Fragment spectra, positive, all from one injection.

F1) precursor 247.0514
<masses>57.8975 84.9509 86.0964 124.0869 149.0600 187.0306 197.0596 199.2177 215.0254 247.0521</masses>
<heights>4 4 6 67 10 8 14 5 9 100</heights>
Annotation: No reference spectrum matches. No confident formula. Neutral losses: CH4O to 215.0254, C2H4O2 to 187.0306. Low-mass fragments fit 124.0869 C6H10N3+. tR 206 s.

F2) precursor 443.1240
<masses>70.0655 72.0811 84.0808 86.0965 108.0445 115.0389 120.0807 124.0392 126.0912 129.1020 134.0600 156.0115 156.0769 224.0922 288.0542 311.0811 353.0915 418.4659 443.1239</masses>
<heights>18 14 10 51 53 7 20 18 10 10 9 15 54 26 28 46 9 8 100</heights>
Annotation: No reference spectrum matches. No confident formula. Neutral losses: C5H8O4 to 311.0811. Low-mass fragments fit 156.0769 C6H10N3O2+, 129.1020 C6H13N2O+, 126.0912 C7H12NO+, 124.0392 C6H6NO2+, 120.0807 C8H10N+, 115.0389 C5H7O3+, 108.0445 C6H6NO+, 86.0965 C5H12N+, 84.0808 C5H10N+, 72.0811 C4H10N+, 70.0655 C4H8N+. Possible markers: 120.0807 (phenylalanine immonium), 86.0965 (leucine or isoleucine immonium), 84.0808 (lysine or pipecolate immonium). tR 170 s.

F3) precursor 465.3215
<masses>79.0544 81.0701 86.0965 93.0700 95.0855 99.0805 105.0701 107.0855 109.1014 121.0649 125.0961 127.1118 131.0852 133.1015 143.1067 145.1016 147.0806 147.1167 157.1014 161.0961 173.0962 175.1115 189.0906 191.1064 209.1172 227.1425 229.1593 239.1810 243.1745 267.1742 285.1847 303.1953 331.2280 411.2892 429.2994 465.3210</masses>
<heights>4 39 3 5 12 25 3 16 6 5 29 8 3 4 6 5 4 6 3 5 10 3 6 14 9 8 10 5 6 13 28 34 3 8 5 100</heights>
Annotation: Tentatively Ecdysone, CC(C(O)CCC(C)(C)O)C1CCC2(O)C3=CC(=O)C4CC(O)C(O)CC4(C)C3CCC12C or a related isomer (C27H44O6, [M+H]+). Class: Steroids and steroid derivatives. tR 181 s.
Annotated peaks: m/z 465.3210 C27H45O6+ (precursor); m/z 429.2994 C27H41O4+ (loss of 2 H2O); m/z 411.2892 C27H39O3+ (loss of 3 H2O); m/z 303.1953 C19H27O3+ (loss of C8H18O3); m/z 243.1745 C17H23O+; m/z 229.1593 C16H21O+; m/z 227.1425 C16H19O+; m/z 209.1172 C12H17O3+; m/z 191.1064 C12H15O2+; m/z 189.0906 C12H13O2+; m/z 175.1115 C12H15O+; m/z 173.0962 C12H13O+; m/z 161.0961 C11H13O+; m/z 157.1014 C12H13+; m/z 147.1167 C11H15+; m/z 147.0806 C10H11O+; m/z 145.1016 C11H13+; m/z 143.1067 C8H15O2+; m/z 133.1015 C10H13+; m/z 131.0852 C10H11+; m/z 127.1118 C8H15O+; m/z 125.0961 C8H13O+; m/z 121.0649 C8H9O+; m/z 109.1014 C8H13+; m/z 107.0855 C8H11+; m/z 105.0701 C8H9+; m/z 99.0805 C6H11O+; m/z 95.0855 C7H11+; m/z 93.0700 C7H9+; m/z 81.0701 C6H9+; m/z 79.0544 C6H7+
Chance of each structure for C27H44O6 [M+H]+: CC(C)(O)CCC(O)C(C)(O)C1CCC2C3=CC(=O)C4CC(O)C(O)CC4(C)C3CCC21C (0.14); Ecdysone, CC(C(O)CCC(C)(C)O)C1CCC2(O)C3=CC(=O)C4CC(O)C(O)CC4(C)C3CCC12C (0.05); 2-Deoxy-20-hydroxyecdysone, CC(C)(O)CCC(O)C(C)(O)C1CCC2(O)C3=CC(=O)C4CC(O)CCC4(C)C3CCC12C (0.03); none of these (0.78)

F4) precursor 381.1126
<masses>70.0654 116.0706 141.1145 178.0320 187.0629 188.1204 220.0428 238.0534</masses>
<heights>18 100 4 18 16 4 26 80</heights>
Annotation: Ion C17H21N2O6S+, likely [M+H]+ of C17H20N2O6S; structure open. Class: Carboxylic acids and derivatives. tR 174 s.
Annotated peaks: m/z 238.0534 C11H12NO3S+ (loss of C6H9NO3); m/z 220.0428 C11H10NO2S+ (loss of C6H11NO4); m/z 187.0629 C11H9NO2+•; m/z 178.0320 C9H8NOS+; m/z 116.0706 C5H10NO2+; m/z 70.0654 C4H8N+

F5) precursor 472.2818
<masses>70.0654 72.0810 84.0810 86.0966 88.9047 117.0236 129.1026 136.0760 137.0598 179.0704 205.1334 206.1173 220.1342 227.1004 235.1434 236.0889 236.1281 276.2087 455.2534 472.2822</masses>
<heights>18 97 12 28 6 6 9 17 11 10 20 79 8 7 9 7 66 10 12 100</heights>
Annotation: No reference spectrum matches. Formula candidates: C26H38N3O5+ 0.21. Low-mass fragments fit 137.0598 C8H9O2+, 136.0760 C8H10NO+, 129.1026 C6H13N2O+, 86.0966 C5H12N+, 84.0810 C5H10N+, 72.0810 C4H10N+, 70.0654 C4H8N+. Possible markers: 136.0760 (tyrosine immonium), 86.0966 (leucine or isoleucine immonium), 70.0654 (proline immonium). tR 158 s.

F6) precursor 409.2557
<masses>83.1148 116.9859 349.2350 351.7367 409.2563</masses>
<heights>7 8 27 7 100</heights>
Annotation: Tentative composition C21H38NaO6+. tR 209 s.
Annotated peaks: m/z 409.2563 C21H38NaO6+ (precursor); m/z 349.2350 C19H34NaO4+ (loss of C2H4O2)

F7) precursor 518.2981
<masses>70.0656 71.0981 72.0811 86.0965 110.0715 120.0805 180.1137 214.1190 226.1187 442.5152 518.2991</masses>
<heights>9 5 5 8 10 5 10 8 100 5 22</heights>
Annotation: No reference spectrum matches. No confident formula. Low-mass fragments fit 120.0805 C8H10N+, 110.0715 C5H8N3+, 86.0965 C5H12N+, 72.0811 C4H10N+, 70.0656 C4H8N+. tR 190 s.

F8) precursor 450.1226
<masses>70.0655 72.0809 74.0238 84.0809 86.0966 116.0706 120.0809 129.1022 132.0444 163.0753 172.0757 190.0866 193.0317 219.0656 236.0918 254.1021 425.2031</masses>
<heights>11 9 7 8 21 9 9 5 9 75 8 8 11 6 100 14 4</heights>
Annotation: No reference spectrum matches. No confident formula. Low-mass fragments fit 129.1022 C6H13N2O+, 120.0809 C8H10N+, 116.0706 C5H10NO2+, 86.0966 C5H12N+, 84.0809 C5H10N+, 74.0238 C2H4NO2+, 72.0809 C4H10N+, 70.0655 C4H8N+. Possible markers: 86.0966 (leucine or isoleucine immonium). tR 163 s.

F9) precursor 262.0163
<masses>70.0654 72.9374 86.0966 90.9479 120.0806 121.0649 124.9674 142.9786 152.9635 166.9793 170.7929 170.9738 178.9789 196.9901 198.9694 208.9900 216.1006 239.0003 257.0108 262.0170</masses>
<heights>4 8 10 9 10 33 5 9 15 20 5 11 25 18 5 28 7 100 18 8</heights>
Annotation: Likely iron adduct ion: FeC11H12NO3+. tR 139 s.

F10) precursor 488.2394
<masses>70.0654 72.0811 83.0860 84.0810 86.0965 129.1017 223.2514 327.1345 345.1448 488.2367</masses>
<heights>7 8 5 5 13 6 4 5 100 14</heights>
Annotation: Tentative composition C25H34N3O7+. This ion alone may not settle the call. tR 168 s.
Annotated peaks: m/z 488.2367 C25H34N3O7+ (precursor); m/z 345.1448 C18H21N2O5+ (loss of C7H13NO2); m/z 327.1345 C18H19N2O4+ (loss of C7H15NO3); m/z 129.1017 C6H13N2O+; m/z 86.0965 C5H12N+; m/z 84.0810 C5H10N+; m/z 83.0860 C6H11+; m/z 72.0811 C4H10N+; m/z 70.0654 C4H8N+

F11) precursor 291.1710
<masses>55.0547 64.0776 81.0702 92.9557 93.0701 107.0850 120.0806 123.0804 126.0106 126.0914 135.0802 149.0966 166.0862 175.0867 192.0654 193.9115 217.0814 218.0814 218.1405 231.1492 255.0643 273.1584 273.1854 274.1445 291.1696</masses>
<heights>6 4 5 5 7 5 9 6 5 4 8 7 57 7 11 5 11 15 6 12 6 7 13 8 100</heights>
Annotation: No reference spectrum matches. Formula candidates: C16H23N2O3+ 0.71. Top candidate: [M+H]+ of C16H22N2O3. If C16H23N2O3+: fragment formulas: 274.1445 C16H20NO3+, 231.1492 C14H19N2O+, 218.0814 C12H12NO3+, 192.0654 C10H10NO3+, 175.0867 C10H11N2O+, 166.0862 C9H12NO2+, 149.0966 C10H13O+, 135.0802 C9H11O+, 126.0914 C7H12NO+, 123.0804 C8H11O+, 120.0806 C8H10N+, 107.0850 C8H11+, 93.0701 C7H9+, 81.0702 C6H9+, 55.0547 C4H7+. Neutral losses: NH3 to 274.1445, C2H4O2 to 231.1492. tR 190 s.

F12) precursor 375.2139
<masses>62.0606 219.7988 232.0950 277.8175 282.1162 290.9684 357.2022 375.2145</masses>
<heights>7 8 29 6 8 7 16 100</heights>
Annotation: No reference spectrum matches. No confident formula. Low-mass fragments fit 62.0606 C2H8NO+. tR 200 s.

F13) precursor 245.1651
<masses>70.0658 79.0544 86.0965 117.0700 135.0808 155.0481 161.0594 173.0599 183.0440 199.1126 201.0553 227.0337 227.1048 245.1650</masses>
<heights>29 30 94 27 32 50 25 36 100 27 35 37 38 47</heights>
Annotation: Tentative composition C15H21N2O+. This scan alone may not settle the call. tR 186 s.

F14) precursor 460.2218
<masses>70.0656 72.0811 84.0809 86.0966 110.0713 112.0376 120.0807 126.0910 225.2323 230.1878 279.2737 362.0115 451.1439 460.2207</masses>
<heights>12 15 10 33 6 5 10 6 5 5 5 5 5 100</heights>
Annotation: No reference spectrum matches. Formula candidates: C19H34N5O6S+ 0.09. Low-mass fragments fit 126.0910 C7H12NO+, 120.0807 C8H10N+, 110.0713 C5H8N3+, 86.0966 C5H12N+, 84.0809 C5H10N+, 72.0811 C4H10N+, 70.0656 C4H8N+. Possible markers: 120.0807 (phenylalanine immonium), 110.0713 (histidine immonium), 86.0966 (leucine or isoleucine immonium). tR 165 s.

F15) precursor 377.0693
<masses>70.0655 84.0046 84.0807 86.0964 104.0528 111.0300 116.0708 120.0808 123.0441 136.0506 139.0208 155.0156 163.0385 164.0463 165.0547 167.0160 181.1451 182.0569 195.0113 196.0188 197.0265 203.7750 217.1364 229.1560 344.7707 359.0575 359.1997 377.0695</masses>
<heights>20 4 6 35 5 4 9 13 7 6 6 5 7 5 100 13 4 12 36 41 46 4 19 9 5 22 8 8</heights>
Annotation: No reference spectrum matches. No confident formula. Low-mass fragments fit 123.0441 C7H7O2+, 120.0808 C8H10N+, 116.0708 C5H10NO2+, 86.0964 C5H12N+, 84.0807 C5H10N+, 70.0655 C4H8N+. Possible markers: 86.0964 (leucine or isoleucine immonium), 70.0655 (proline immonium). tR 167 s.

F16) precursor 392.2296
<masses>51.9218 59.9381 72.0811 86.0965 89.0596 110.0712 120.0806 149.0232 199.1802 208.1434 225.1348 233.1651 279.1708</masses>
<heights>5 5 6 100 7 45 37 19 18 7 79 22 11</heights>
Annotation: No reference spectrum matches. No confident formula. Low-mass fragments fit 120.0806 C8H10N+, 110.0712 C5H8N3+, 89.0596 C4H9O2+, 86.0965 C5H12N+, 72.0811 C4H10N+. Possible markers: 120.0806 (phenylalanine immonium), 110.0712 (histidine immonium), 86.0965 (leucine or isoleucine immonium). tR 179 s.

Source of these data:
Organism: Homo sapiens
Acquired on: Q Exactive
Study design: Pilot metabolomics of people with rheumatoid arthritis on a diet intervention. Feces, blood plasma and blood serum were sampled before (day -14), at start (day 0) and after (day +14) the diet.
Clinical group: rheumatoid arthritis
Material: feces
Treatment: Rox diet
Time: 14 days after diet start
Study: Pilot Data - Human Rheumatoid arthritis
